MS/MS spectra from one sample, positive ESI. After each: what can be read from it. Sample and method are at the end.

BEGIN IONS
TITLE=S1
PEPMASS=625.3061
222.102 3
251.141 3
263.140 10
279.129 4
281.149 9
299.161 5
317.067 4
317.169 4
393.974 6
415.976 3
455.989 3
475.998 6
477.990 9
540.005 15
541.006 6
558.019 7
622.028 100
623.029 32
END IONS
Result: Likely formula C29H44N4O11 ([M+H]+, ion C29H45N4O11+). Much of the strong signal is not assigned to this ion. Retention 230 s.

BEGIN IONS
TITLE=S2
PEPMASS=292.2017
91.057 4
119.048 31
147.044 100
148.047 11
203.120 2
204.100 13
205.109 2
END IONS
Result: Candidate ion formulas, none certain: C16H26N3O2+, score 0.30. Retention 225 s.

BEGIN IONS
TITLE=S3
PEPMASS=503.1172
124.047 5
128.068 5
133.103 5
150.058 5
162.055 12
175.077 6
177.053 16
190.042 5
223.094 4
229.155 8
230.147 4
231.076 8
255.019 7
255.065 100 C15H11O4+
256.068 34
286.160 5
290.183 10
292.192 5
END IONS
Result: Tentatively Malonyldaidzin, O=C(O)CC(=O)OCC1OC(Oc2ccc3c(=O)c(-c4ccc(O)cc4)coc3c2)C(O)C(O)C1O or a related isomer (C24H22O12, [M+H]+). Confidence 0.58. Retention 228 s.
Chance of each structure for C24H22O12 [M+H]+: 0.30 O=C(O)CC(=O)OC1C(Oc2ccc3c(=O)c(-c4ccc(O)cc4)coc3c2)OC(CO)C(O)C1O | 0.08 O=C(O)CC(=O)OCC1OC(Oc2cc(O)c3c(=O)c(-c4ccccc4)coc3c2)C(O)C(O)C1O | 0.07 Malonyldaidzin, O=C(O)CC(=O)OCC1OC(Oc2ccc3c(=O)c(-c4ccc(O)cc4)coc3c2)C(O)C(O)C1O | 0.04 O=C(O)CC(=O)Oc1ccc(-c2coc3cc(OC4OC(CO)C(O)C(O)C4O)ccc3c2=O)cc1 | 0.03 6''-O-Malonyldaidzin, O=C(O)CC(=O)OCC1OC(Oc2ccc3c(=O)cc(-c4ccc(O)cc4)oc3c2)C(O)C(O)C1O | 0.48 not listed

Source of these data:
Organism: Mus musculus
Acquired on: maXis
Preparation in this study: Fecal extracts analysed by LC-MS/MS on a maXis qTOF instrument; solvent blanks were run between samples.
Sample: method: maXis qTOF, LC-MS/MS; treatment: antibiotics (ampicillin, vancomycin, neomycin, metronidazole) and bile acid gavage; time: week 1; material: feces
Project: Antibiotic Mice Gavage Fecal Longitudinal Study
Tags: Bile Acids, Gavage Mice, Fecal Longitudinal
